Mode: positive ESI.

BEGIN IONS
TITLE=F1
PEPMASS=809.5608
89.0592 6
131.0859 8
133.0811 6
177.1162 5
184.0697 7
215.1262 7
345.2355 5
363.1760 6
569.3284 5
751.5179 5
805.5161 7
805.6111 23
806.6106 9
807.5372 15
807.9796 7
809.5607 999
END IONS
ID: Fragments with one fitting formula: 131.0859 C10H11+, 89.0592 C4H9O2+. Often a marker: 89.0592 (polyethylene glycol unit); isomers are possible. RT = 403 s

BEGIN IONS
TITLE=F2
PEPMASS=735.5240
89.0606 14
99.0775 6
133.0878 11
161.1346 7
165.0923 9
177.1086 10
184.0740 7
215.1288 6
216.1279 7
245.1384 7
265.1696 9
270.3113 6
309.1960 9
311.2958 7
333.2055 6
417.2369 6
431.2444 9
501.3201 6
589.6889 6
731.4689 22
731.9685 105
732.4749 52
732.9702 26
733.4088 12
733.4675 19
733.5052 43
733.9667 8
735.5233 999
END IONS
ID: Best ion formula, uncertain: C37H76NaO12+. Another ion of the same compound would help confirm this. RT = 405 s

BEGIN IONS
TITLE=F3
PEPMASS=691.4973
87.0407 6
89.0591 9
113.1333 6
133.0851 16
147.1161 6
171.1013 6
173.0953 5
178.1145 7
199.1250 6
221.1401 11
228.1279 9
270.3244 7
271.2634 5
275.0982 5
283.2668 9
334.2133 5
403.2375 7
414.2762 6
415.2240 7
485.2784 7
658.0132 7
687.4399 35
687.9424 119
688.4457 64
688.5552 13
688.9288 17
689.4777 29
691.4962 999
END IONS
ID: Fragments with one fitting formula: 171.1013 C9H15O3+, 147.1161 C11H15+, 89.0591 C4H9O2+. RT = 406 s
